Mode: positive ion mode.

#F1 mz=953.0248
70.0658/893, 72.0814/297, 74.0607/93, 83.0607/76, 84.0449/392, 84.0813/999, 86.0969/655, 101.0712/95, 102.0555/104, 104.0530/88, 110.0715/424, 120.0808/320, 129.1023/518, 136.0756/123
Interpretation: Low-mass fragments fit 120.0808 C8H10N+, 110.0715 C5H8N3+, 102.0555 C4H8NO2+, 101.0712 C4H9N2O+, 86.0969 C5H12N+, 84.0813 C5H10N+, 84.0449 C4H6NO+, 83.0607 C4H7N2+, 74.0607 C3H8NO+, 72.0814 C4H10N+, 70.0658 C4H8N+. tR 6.1 min.

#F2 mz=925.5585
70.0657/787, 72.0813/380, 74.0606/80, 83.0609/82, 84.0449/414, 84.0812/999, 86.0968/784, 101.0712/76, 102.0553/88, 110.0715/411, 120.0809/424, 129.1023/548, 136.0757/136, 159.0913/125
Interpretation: Low-mass fragments fit 120.0809 C8H10N+, 110.0715 C5H8N3+, 102.0553 C4H8NO2+, 101.0712 C4H9N2O+, 86.0968 C5H12N+, 84.0812 C5H10N+, 84.0449 C4H6NO+, 83.0609 C4H7N2+, 74.0606 C3H8NO+, 72.0813 C4H10N+, 70.0657 C4H8N+. tR 6.0 min.

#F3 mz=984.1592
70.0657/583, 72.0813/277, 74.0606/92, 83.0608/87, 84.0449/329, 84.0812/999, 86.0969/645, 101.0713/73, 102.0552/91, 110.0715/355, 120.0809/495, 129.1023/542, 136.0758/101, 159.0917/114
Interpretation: Low-mass fragments fit 159.0917 C10H11N2+, 120.0809 C8H10N+, 110.0715 C5H8N3+, 102.0552 C4H8NO2+, 101.0713 C4H9N2O+, 86.0969 C5H12N+, 84.0812 C5H10N+, 84.0449 C4H6NO+, 83.0608 C4H7N2+, 74.0606 C3H8NO+, 72.0813 C4H10N+, 70.0657 C4H8N+. tR 6.0 min.

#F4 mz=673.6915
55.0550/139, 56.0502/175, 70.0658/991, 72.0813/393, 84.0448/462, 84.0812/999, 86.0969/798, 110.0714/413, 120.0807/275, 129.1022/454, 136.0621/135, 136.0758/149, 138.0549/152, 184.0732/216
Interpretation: Low-mass fragments fit 120.0807 C8H10N+, 110.0714 C5H8N3+, 86.0969 C5H12N+, 84.0812 C5H10N+, 84.0448 C4H6NO+, 72.0813 C4H10N+, 70.0658 C4H8N+, 56.0502 C3H6N+, 55.0550 C4H7+. tR 6.0 min.

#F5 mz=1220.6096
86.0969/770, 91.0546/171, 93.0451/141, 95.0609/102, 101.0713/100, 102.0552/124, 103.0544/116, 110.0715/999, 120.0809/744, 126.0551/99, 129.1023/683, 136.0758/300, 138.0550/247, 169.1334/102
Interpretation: Best ion formula, uncertain: C61H82N13O14+. tR 6.0 min.
Annotated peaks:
  86.0969 C5H12N+
  91.0546 C7H7+
  93.0451 C5H5N2+
  95.0609 C5H7N2+
  101.0713 C4H9N2O+
  102.0552 C4H8NO2+
  103.0544 C8H7+
  110.0715 C5H8N3+
  120.0809 C8H10N+
  126.0551 C6H8NO2+
  129.1023 C6H13N2O+
  136.0758 C8H10NO+
  138.0550 C7H8NO2+
  169.1334 C9H17N2O+

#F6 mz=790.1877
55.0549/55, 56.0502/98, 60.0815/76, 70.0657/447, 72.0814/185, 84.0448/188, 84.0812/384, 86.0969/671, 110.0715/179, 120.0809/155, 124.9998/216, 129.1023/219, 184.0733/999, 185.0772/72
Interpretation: Low-mass fragments fit 120.0809 C8H10N+, 110.0715 C5H8N3+, 86.0969 C5H12N+, 84.0812 C5H10N+, 84.0448 C4H6NO+, 72.0814 C4H10N+, 70.0657 C4H8N+, 60.0815 C3H10N+, 56.0502 C3H6N+, 55.0549 C4H7+. tR 5.9 min.

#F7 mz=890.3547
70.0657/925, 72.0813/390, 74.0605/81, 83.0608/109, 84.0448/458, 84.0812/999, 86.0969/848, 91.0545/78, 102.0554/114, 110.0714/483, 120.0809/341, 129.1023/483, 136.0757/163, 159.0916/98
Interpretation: Low-mass fragments fit 159.0916 C10H11N2+, 120.0809 C8H10N+, 110.0714 C5H8N3+, 102.0554 C4H8NO2+, 91.0545 C7H7+, 86.0969 C5H12N+, 84.0812 C5H10N+, 84.0448 C4H6NO+, 83.0608 C4H7N2+, 74.0605 C3H8NO+, 72.0813 C4H10N+, 70.0657 C4H8N+. tR 6.0 min.

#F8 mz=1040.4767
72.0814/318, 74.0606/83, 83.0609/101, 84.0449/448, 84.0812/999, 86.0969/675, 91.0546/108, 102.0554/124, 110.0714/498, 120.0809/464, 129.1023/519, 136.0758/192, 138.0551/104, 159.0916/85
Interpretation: Low-mass fragments fit 159.0916 C10H11N2+, 120.0809 C8H10N+, 110.0714 C5H8N3+, 102.0554 C4H8NO2+, 91.0546 C7H7+, 86.0969 C5H12N+, 84.0812 C5H10N+, 84.0449 C4H6NO+, 83.0609 C4H7N2+, 74.0606 C3H8NO+, 72.0814 C4H10N+. tR 6.0 min.

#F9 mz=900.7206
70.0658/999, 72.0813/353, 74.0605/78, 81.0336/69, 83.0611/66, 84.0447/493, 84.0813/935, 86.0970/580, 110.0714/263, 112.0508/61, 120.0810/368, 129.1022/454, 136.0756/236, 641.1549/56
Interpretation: Low-mass fragments fit 120.0810 C8H10N+, 112.0508 C4H6N3O+, 110.0714 C5H8N3+, 86.0970 C5H12N+, 84.0813 C5H10N+, 84.0447 C4H6NO+, 83.0611 C4H7N2+, 74.0605 C3H8NO+, 72.0813 C4H10N+, 70.0658 C4H8N+. tR 6.2 min.

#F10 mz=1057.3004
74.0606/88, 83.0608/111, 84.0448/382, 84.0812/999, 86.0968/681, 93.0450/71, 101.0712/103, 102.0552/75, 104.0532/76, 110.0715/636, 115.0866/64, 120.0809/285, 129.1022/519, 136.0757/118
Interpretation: Low-mass fragments fit 120.0809 C8H10N+, 115.0866 C5H11N2O+, 110.0715 C5H8N3+, 102.0552 C4H8NO2+, 101.0712 C4H9N2O+, 93.0450 C5H5N2+, 86.0968 C5H12N+, 84.0812 C5H10N+, 84.0448 C4H6NO+, 83.0608 C4H7N2+, 74.0606 C3H8NO+. tR 6.0 min.

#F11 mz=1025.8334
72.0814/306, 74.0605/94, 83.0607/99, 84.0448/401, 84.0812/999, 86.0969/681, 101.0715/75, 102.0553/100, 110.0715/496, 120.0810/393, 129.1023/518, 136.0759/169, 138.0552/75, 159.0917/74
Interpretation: Low-mass fragments fit 159.0917 C10H11N2+, 120.0810 C8H10N+, 110.0715 C5H8N3+, 102.0553 C4H8NO2+, 101.0715 C4H9N2O+, 86.0969 C5H12N+, 84.0812 C5H10N+, 84.0448 C4H6NO+, 83.0607 C4H7N2+, 74.0605 C3H8NO+, 72.0814 C4H10N+. tR 6.1 min.

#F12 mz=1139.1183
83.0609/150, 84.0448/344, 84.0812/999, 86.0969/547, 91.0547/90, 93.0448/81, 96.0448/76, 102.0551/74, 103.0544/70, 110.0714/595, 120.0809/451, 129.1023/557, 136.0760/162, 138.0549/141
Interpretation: Low-mass fragments fit 136.0760 C8H10NO+, 120.0809 C8H10N+, 110.0714 C5H8N3+, 103.0544 C8H7+, 102.0551 C4H8NO2+, 96.0448 C5H6NO+, 93.0448 C5H5N2+, 91.0547 C7H7+, 86.0969 C5H12N+, 84.0812 C5H10N+, 84.0448 C4H6NO+, 83.0609 C4H7N2+. tR 6.1 min.

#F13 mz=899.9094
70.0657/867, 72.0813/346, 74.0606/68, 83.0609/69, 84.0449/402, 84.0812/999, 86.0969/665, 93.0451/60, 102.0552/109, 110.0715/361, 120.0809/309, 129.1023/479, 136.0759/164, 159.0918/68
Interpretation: Low-mass fragments fit 159.0918 C10H11N2+, 120.0809 C8H10N+, 110.0715 C5H8N3+, 102.0552 C4H8NO2+, 93.0451 C5H5N2+, 86.0969 C5H12N+, 84.0812 C5H10N+, 84.0449 C4H6NO+, 83.0609 C4H7N2+, 74.0606 C3H8NO+, 72.0813 C4H10N+, 70.0657 C4H8N+. tR 6.1 min.

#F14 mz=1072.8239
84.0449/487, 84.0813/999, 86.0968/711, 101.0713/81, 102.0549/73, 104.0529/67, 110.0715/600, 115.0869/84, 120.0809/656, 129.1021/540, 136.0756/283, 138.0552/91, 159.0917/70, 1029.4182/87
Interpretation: Low-mass fragments fit 159.0917 C10H11N2+, 120.0809 C8H10N+, 115.0869 C5H11N2O+, 110.0715 C5H8N3+, 102.0549 C4H8NO2+, 101.0713 C4H9N2O+, 86.0968 C5H12N+, 84.0813 C5H10N+, 84.0449 C4H6NO+. tR 6.2 min.

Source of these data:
Organism: Mus musculus
Acquired on: Q Exactive
Sample metadata: extract: methanol-water (1:1); material: heart slices; method: C8 column, positive mode, Q Exactive; treatment: vehicle; latitude and longitude as deposited: 35.19 N, 97.44 W
Dataset: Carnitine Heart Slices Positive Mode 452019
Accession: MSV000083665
